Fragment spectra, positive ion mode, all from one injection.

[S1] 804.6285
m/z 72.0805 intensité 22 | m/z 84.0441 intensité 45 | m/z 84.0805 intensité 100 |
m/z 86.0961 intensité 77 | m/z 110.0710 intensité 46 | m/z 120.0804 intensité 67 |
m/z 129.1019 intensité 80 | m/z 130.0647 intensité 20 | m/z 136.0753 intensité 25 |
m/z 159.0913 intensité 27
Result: Fragments with one fitting formula: 159.0913 C10H11N2+, 136.0753 C8H10NO+, 130.0647 C9H8N+, 129.1019 C6H13N2O+, 120.0804 C8H10N+, 110.0710 C5H8N3+, 86.0961 C5H12N+, 84.0805 C5H10N+, 84.0441 C4H6NO+, 72.0805 C4H10N+. Often a marker: 159.0913 (tryptophan immonium), 136.0753 (tyrosine immonium), 130.0647 (indole methylene); isomers are possible. Elutes at 465 s. CE 35.

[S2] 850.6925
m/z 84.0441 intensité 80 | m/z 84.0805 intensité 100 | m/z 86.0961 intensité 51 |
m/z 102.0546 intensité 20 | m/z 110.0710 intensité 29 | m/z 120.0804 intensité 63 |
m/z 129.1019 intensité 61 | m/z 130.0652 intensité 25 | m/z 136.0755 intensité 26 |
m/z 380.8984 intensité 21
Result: Ion formula probably C54H92NO6+. Estimated probability 0.54. Elutes at 472 s. CE 35.
Peaks:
84.0441 C4H6NO+
84.0805 C5H10N+
86.0961 C5H12N+
102.0546 C4H8NO2+
120.0804 C8H10N+
130.0652 C9H8N+
136.0755 C8H10NO+

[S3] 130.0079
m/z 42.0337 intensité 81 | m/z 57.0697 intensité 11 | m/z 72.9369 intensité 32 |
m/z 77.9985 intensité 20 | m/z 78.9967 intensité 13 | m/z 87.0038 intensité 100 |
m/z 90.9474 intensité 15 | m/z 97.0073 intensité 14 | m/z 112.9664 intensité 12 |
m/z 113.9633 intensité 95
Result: Fragments with one fitting formula: 42.0337 C2H4N+. Elutes at 462 s. CE 35.

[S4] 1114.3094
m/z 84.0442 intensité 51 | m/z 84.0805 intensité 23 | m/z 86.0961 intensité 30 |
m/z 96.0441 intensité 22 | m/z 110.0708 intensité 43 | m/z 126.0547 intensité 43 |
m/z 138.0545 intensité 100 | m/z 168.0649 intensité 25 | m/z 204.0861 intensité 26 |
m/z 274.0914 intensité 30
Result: Fragments with one fitting formula: 168.0649 C8H10NO3+, 138.0545 C7H8NO2+, 126.0547 C6H8NO2+, 110.0708 C5H8N3+, 96.0441 C5H6NO+, 86.0961 C5H12N+, 84.0805 C5H10N+, 84.0442 C4H6NO+. Often a marker: 110.0708 (histidine immonium), 86.0961 (leucine or isoleucine immonium), 84.0805 (lysine or pipecolate immonium); isomers are possible. Elutes at 443 s. CE 35.

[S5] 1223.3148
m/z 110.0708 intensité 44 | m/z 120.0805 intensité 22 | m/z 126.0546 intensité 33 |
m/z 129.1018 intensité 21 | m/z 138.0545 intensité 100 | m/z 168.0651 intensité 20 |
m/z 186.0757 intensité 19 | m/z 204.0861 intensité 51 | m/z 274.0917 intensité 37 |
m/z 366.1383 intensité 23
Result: Fragments with one fitting formula: 168.0651 C8H10NO3+, 138.0545 C7H8NO2+, 129.1018 C6H13N2O+, 126.0546 C6H8NO2+, 120.0805 C8H10N+, 110.0708 C5H8N3+. Often a marker: 120.0805 (phenylalanine immonium), 110.0708 (histidine immonium); isomers are possible. Elutes at 449 s. CE 35.

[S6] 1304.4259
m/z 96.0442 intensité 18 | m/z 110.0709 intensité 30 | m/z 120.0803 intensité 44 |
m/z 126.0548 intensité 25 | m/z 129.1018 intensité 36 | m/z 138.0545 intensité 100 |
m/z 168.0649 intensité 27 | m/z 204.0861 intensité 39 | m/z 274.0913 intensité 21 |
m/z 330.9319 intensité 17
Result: Fragments with one fitting formula: 168.0649 C8H10NO3+, 138.0545 C7H8NO2+, 129.1018 C6H13N2O+, 126.0548 C6H8NO2+, 120.0803 C8H10N+, 110.0709 C5H8N3+, 96.0442 C5H6NO+. Often a marker: 120.0803 (phenylalanine immonium), 110.0709 (histidine immonium); isomers are possible. Elutes at 460 s. CE 35.

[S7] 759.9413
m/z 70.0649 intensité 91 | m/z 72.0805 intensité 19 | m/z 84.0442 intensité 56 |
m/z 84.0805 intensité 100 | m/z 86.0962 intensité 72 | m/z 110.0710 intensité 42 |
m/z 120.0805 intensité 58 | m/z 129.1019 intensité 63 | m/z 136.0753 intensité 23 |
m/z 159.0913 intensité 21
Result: Fragments with one fitting formula: 159.0913 C10H11N2+, 136.0753 C8H10NO+, 129.1019 C6H13N2O+, 120.0805 C8H10N+, 110.0710 C5H8N3+, 86.0962 C5H12N+, 84.0805 C5H10N+, 84.0442 C4H6NO+, 72.0805 C4H10N+, 70.0649 C4H8N+. Often a marker: 159.0913 (tryptophan immonium), 136.0753 (tyrosine immonium), 120.0805 (phenylalanine immonium); isomers are possible. Elutes at 472 s. CE 35.

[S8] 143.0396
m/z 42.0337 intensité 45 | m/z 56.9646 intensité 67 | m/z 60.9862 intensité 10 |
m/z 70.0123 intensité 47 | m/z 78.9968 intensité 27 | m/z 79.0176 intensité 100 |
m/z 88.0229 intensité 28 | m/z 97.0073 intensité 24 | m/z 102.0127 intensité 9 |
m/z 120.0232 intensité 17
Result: Fragments with one fitting formula: 42.0337 C2H4N+. Elutes at 458 s. CE 35.

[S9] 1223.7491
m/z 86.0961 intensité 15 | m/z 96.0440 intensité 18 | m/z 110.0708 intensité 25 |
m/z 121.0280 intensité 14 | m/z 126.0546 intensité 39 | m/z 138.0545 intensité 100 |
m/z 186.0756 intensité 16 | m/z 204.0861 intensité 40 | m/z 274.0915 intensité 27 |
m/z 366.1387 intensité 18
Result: Fragments with one fitting formula: 138.0545 C7H8NO2+, 126.0546 C6H8NO2+, 110.0708 C5H8N3+, 96.0440 C5H6NO+, 86.0961 C5H12N+. Often a marker: 110.0708 (histidine immonium); isomers are possible. Elutes at 443 s. CE 35.

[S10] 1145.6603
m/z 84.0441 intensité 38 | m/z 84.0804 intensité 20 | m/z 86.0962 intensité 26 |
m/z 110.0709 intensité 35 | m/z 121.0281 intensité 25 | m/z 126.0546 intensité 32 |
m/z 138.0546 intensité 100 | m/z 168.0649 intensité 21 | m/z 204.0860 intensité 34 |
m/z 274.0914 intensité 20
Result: Fragments with one fitting formula: 168.0649 C8H10NO3+, 138.0546 C7H8NO2+, 126.0546 C6H8NO2+, 110.0709 C5H8N3+, 86.0962 C5H12N+, 84.0804 C5H10N+, 84.0441 C4H6NO+. Often a marker: 110.0709 (histidine immonium), 86.0962 (leucine or isoleucine immonium), 84.0804 (lysine or pipecolate immonium); isomers are possible. Elutes at 446 s. CE 35.

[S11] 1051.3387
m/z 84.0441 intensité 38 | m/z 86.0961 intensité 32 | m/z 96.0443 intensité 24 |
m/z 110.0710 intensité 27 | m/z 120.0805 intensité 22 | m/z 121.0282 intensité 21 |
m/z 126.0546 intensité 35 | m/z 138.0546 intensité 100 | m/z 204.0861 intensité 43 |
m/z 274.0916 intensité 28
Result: Fragments with one fitting formula: 138.0546 C7H8NO2+, 126.0546 C6H8NO2+, 120.0805 C8H10N+, 110.0710 C5H8N3+, 96.0443 C5H6NO+, 86.0961 C5H12N+, 84.0441 C4H6NO+. Often a marker: 120.0805 (phenylalanine immonium), 110.0710 (histidine immonium), 86.0961 (leucine or isoleucine immonium); isomers are possible. Elutes at 443 s. CE 35.

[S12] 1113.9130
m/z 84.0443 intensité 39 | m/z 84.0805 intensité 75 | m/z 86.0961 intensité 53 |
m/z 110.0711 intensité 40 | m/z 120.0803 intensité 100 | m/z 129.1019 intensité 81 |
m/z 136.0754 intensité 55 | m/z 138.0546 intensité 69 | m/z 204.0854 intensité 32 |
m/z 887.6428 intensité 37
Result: Fragments with one fitting formula: 138.0546 C7H8NO2+, 136.0754 C8H10NO+, 129.1019 C6H13N2O+, 120.0803 C8H10N+, 110.0711 C5H8N3+, 86.0961 C5H12N+, 84.0805 C5H10N+, 84.0443 C4H6NO+. Often a marker: 136.0754 (tyrosine immonium), 120.0803 (phenylalanine immonium), 110.0711 (histidine immonium); isomers are possible. The spectrum may be mixed. Elutes at 477 s. CE 35.

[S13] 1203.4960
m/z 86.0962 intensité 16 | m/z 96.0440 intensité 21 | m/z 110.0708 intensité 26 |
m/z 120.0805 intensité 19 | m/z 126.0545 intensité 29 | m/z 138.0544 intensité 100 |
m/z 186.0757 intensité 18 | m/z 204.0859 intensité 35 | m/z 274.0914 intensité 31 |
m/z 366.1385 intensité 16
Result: Fragments with one fitting formula: 138.0544 C7H8NO2+, 126.0545 C6H8NO2+, 120.0805 C8H10N+, 110.0708 C5H8N3+, 96.0440 C5H6NO+, 86.0962 C5H12N+. Often a marker: 120.0805 (phenylalanine immonium), 110.0708 (histidine immonium), 86.0962 (leucine or isoleucine immonium); isomers are possible. Elutes at 445 s. CE 35.

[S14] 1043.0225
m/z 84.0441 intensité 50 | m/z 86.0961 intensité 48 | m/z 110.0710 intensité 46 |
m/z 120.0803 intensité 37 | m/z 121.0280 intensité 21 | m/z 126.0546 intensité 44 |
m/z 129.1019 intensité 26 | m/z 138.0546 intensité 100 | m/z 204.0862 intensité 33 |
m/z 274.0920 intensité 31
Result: Fragments with one fitting formula: 138.0546 C7H8NO2+, 129.1019 C6H13N2O+, 126.0546 C6H8NO2+, 120.0803 C8H10N+, 110.0710 C5H8N3+, 86.0961 C5H12N+, 84.0441 C4H6NO+. Often a marker: 120.0803 (phenylalanine immonium), 110.0710 (histidine immonium), 86.0961 (leucine or isoleucine immonium); isomers are possible. Elutes at 448 s. CE 35.

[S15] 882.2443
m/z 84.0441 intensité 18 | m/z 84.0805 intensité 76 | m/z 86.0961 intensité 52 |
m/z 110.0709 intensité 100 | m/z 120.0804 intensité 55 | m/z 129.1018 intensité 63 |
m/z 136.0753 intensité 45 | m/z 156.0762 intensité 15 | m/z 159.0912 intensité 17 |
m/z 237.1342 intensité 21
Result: Fragments with one fitting formula: 159.0912 C10H11N2+, 156.0762 C6H10N3O2+, 136.0753 C8H10NO+, 129.1018 C6H13N2O+, 120.0804 C8H10N+, 110.0709 C5H8N3+, 86.0961 C5H12N+, 84.0805 C5H10N+, 84.0441 C4H6NO+. Often a marker: 159.0912 (tryptophan immonium), 136.0753 (tyrosine immonium), 120.0804 (phenylalanine immonium); isomers are possible. The spectrum may be mixed. Elutes at 449 s. CE 35.

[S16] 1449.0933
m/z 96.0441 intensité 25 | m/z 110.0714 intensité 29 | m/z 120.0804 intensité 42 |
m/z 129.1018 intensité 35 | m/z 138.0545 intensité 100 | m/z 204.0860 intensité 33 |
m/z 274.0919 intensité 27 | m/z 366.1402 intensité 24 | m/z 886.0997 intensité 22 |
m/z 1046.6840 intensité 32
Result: Fragments with one fitting formula: 138.0545 C7H8NO2+, 129.1018 C6H13N2O+, 120.0804 C8H10N+, 110.0714 C5H8N3+, 96.0441 C5H6NO+. Often a marker: 120.0804 (phenylalanine immonium), 110.0714 (histidine immonium); isomers are possible. Elutes at 463 s. CE 35.

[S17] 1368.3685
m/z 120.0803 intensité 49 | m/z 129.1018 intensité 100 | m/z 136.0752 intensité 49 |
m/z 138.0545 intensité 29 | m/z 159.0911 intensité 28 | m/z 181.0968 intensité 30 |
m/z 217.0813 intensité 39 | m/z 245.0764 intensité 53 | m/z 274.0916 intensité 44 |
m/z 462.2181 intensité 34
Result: Fragments with one fitting formula: 159.0911 C10H11N2+, 138.0545 C7H8NO2+, 136.0752 C8H10NO+, 129.1018 C6H13N2O+, 120.0803 C8H10N+. Often a marker: 159.0911 (tryptophan immonium), 136.0752 (tyrosine immonium), 120.0803 (phenylalanine immonium); isomers are possible. The spectrum may be mixed. Elutes at 470 s. CE 35.

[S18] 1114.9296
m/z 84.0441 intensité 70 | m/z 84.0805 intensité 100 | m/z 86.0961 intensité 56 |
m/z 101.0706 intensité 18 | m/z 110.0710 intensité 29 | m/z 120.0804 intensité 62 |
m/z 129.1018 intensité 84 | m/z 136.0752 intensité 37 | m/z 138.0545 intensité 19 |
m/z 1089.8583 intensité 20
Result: Fragments with one fitting formula: 138.0545 C7H8NO2+, 136.0752 C8H10NO+, 129.1018 C6H13N2O+, 120.0804 C8H10N+, 110.0710 C5H8N3+, 101.0706 C4H9N2O+, 86.0961 C5H12N+, 84.0805 C5H10N+, 84.0441 C4H6NO+. Often a marker: 136.0752 (tyrosine immonium), 120.0804 (phenylalanine immonium), 110.0710 (histidine immonium); isomers are possible. Elutes at 471 s. CE 35.

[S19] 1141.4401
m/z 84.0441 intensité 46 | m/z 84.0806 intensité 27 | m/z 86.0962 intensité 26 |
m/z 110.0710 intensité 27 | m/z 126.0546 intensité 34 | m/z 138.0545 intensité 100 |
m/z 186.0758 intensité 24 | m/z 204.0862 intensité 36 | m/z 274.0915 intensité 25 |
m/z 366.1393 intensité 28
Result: Fragments with one fitting formula: 138.0545 C7H8NO2+, 126.0546 C6H8NO2+, 110.0710 C5H8N3+, 86.0962 C5H12N+, 84.0806 C5H10N+, 84.0441 C4H6NO+. Often a marker: 110.0710 (histidine immonium), 86.0962 (leucine or isoleucine immonium), 84.0806 (lysine or pipecolate immonium); isomers are possible. Elutes at 445 s. CE 35.

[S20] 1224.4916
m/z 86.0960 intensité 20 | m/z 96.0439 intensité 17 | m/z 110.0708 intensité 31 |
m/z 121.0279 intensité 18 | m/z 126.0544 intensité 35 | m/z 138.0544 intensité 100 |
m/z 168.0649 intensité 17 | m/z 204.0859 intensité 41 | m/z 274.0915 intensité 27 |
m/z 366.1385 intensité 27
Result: Fragments with one fitting formula: 168.0649 C8H10NO3+, 138.0544 C7H8NO2+, 126.0544 C6H8NO2+, 110.0708 C5H8N3+, 96.0439 C5H6NO+, 86.0960 C5H12N+. Often a marker: 110.0708 (histidine immonium), 86.0960 (leucine or isoleucine immonium); isomers are possible. Elutes at 445 s. CE 35.

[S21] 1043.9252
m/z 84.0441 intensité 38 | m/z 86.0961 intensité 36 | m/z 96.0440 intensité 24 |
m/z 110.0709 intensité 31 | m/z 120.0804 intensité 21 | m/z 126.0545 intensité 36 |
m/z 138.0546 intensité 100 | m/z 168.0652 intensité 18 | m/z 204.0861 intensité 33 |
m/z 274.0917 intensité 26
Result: Fragments with one fitting formula: 168.0652 C8H10NO3+, 138.0546 C7H8NO2+, 126.0545 C6H8NO2+, 120.0804 C8H10N+, 110.0709 C5H8N3+, 96.0440 C5H6NO+, 86.0961 C5H12N+, 84.0441 C4H6NO+. Often a marker: 120.0804 (phenylalanine immonium), 110.0709 (histidine immonium), 86.0961 (leucine or isoleucine immonium); isomers are possible. The spectrum may be mixed. Elutes at 444 s. CE 35.

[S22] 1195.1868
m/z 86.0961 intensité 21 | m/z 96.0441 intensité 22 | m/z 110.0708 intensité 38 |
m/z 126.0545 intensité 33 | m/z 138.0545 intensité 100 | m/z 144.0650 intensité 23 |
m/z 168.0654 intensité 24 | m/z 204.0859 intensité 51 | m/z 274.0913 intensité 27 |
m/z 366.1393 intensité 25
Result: Fragments with one fitting formula: 168.0654 C8H10NO3+, 144.0650 C6H10NO3+, 138.0545 C7H8NO2+, 126.0545 C6H8NO2+, 110.0708 C5H8N3+, 96.0441 C5H6NO+, 86.0961 C5H12N+. Often a marker: 110.0708 (histidine immonium), 86.0961 (leucine or isoleucine immonium); isomers are possible. Elutes at 448 s. CE 35.

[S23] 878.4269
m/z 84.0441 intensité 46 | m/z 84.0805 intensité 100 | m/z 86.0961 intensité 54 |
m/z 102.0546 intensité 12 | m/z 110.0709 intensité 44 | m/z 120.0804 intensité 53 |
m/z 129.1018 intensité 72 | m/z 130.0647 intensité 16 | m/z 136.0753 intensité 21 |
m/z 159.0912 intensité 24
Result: Fragments with one fitting formula: 159.0912 C10H11N2+, 136.0753 C8H10NO+, 130.0647 C9H8N+, 129.1018 C6H13N2O+, 120.0804 C8H10N+, 110.0709 C5H8N3+, 102.0546 C4H8NO2+, 86.0961 C5H12N+, 84.0805 C5H10N+, 84.0441 C4H6NO+. Often a marker: 159.0912 (tryptophan immonium), 136.0753 (tyrosine immonium), 130.0647 (indole methylene); isomers are possible. Elutes at 472 s. CE 35.

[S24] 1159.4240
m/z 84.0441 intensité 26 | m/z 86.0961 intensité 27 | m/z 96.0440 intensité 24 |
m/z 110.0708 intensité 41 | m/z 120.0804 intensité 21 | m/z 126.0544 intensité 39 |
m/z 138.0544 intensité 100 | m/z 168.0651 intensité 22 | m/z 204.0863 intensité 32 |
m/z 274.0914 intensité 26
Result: Fragments with one fitting formula: 168.0651 C8H10NO3+, 138.0544 C7H8NO2+, 126.0544 C6H8NO2+, 120.0804 C8H10N+, 110.0708 C5H8N3+, 96.0440 C5H6NO+, 86.0961 C5H12N+, 84.0441 C4H6NO+. Often a marker: 120.0804 (phenylalanine immonium), 110.0708 (histidine immonium), 86.0961 (leucine or isoleucine immonium); isomers are possible. Elutes at 445 s. CE 35.

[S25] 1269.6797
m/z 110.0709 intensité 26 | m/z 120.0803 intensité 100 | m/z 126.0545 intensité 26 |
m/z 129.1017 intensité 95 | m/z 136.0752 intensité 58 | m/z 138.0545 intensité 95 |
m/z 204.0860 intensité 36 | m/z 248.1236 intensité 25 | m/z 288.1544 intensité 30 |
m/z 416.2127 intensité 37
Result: Fragments with one fitting formula: 138.0545 C7H8NO2+, 136.0752 C8H10NO+, 129.1017 C6H13N2O+, 126.0545 C6H8NO2+, 120.0803 C8H10N+, 110.0709 C5H8N3+. Often a marker: 136.0752 (tyrosine immonium), 120.0803 (phenylalanine immonium), 110.0709 (histidine immonium); isomers are possible. Elutes at 477 s. CE 35.

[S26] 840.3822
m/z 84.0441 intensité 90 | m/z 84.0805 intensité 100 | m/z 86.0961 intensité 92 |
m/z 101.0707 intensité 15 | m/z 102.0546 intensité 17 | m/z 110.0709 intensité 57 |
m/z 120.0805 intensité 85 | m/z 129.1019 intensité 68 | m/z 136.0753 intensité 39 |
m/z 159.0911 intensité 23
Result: Fragments with one fitting formula: 159.0911 C10H11N2+, 136.0753 C8H10NO+, 129.1019 C6H13N2O+, 120.0805 C8H10N+, 110.0709 C5H8N3+, 102.0546 C4H8NO2+, 101.0707 C4H9N2O+, 86.0961 C5H12N+, 84.0805 C5H10N+, 84.0441 C4H6NO+. Often a marker: 159.0911 (tryptophan immonium), 136.0753 (tyrosine immonium), 120.0805 (phenylalanine immonium); isomers are possible. Elutes at 476 s. CE 35.

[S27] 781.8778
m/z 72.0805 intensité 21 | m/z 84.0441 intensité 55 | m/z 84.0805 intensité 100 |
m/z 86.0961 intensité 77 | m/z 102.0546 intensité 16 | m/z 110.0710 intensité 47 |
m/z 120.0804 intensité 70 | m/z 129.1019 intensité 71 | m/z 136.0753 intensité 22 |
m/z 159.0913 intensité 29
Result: Fragments with one fitting formula: 159.0913 C10H11N2+, 136.0753 C8H10NO+, 129.1019 C6H13N2O+, 120.0804 C8H10N+, 110.0710 C5H8N3+, 102.0546 C4H8NO2+, 86.0961 C5H12N+, 84.0805 C5H10N+, 84.0441 C4H6NO+, 72.0805 C4H10N+. Often a marker: 159.0913 (tryptophan immonium), 136.0753 (tyrosine immonium), 120.0804 (phenylalanine immonium); isomers are possible. Elutes at 464 s. CE 35.

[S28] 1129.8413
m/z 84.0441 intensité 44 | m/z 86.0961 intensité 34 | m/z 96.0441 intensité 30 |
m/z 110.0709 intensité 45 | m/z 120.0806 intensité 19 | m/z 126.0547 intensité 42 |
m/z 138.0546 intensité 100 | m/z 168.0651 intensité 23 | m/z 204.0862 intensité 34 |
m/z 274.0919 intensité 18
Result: Fragments with one fitting formula: 168.0651 C8H10NO3+, 138.0546 C7H8NO2+, 126.0547 C6H8NO2+, 120.0806 C8H10N+, 110.0709 C5H8N3+, 96.0441 C5H6NO+, 86.0961 C5H12N+, 84.0441 C4H6NO+. Often a marker: 120.0806 (phenylalanine immonium), 110.0709 (histidine immonium), 86.0961 (leucine or isoleucine immonium); isomers are possible. Elutes at 448 s. CE 35.

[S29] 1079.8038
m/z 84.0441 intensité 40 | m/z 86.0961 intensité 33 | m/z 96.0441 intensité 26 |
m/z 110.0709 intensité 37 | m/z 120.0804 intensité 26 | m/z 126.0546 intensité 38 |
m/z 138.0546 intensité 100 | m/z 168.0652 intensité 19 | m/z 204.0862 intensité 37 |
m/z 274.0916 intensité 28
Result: Fragments with one fitting formula: 168.0652 C8H10NO3+, 138.0546 C7H8NO2+, 126.0546 C6H8NO2+, 120.0804 C8H10N+, 110.0709 C5H8N3+, 96.0441 C5H6NO+, 86.0961 C5H12N+, 84.0441 C4H6NO+. Often a marker: 120.0804 (phenylalanine immonium), 110.0709 (histidine immonium), 86.0961 (leucine or isoleucine immonium); isomers are possible. Elutes at 442 s. CE 35.

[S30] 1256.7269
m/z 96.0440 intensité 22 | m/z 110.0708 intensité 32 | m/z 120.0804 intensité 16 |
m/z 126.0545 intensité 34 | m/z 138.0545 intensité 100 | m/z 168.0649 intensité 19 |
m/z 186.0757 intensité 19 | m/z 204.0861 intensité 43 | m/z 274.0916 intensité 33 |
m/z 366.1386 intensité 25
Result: Fragments with one fitting formula: 168.0649 C8H10NO3+, 138.0545 C7H8NO2+, 126.0545 C6H8NO2+, 120.0804 C8H10N+, 110.0708 C5H8N3+, 96.0440 C5H6NO+. Often a marker: 120.0804 (phenylalanine immonium), 110.0708 (histidine immonium); isomers are possible. Elutes at 445 s. CE 35.

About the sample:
Sample origin: Homo sapiens
MS platform: Thermo Orbitrap Fusion Lumos Tribrid
Study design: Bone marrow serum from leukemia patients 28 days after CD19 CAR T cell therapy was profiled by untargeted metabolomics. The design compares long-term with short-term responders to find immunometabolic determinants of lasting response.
Sample metadata: treatment: CD19 CAR T cell therapy; method: reversed-phase positive; material: bone marrow serum; time: day 28 after CAR T infusion; clinical group: leukemia, long-term responder to CD19 CAR T therapy
Dataset: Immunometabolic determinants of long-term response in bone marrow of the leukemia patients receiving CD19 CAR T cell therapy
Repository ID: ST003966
